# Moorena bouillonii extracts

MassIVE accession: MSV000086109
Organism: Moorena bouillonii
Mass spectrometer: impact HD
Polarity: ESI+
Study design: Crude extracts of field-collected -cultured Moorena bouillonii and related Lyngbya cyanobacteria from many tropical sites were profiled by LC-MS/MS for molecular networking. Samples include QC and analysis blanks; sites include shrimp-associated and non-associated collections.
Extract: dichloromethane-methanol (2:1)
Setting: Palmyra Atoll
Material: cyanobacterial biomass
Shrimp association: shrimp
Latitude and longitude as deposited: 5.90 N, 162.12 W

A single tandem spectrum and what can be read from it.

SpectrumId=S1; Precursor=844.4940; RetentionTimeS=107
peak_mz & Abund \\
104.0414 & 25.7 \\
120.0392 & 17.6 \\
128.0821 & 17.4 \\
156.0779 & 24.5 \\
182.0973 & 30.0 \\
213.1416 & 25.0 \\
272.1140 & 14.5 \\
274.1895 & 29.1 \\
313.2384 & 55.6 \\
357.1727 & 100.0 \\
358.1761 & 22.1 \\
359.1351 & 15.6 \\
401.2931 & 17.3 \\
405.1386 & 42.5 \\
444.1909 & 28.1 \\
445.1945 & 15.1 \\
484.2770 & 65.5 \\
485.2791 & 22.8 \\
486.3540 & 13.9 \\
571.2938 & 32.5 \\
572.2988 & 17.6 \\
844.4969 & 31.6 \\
Low-mass fragments fit 128.0821 C5H10N3O+. Formula: undetermined. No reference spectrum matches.
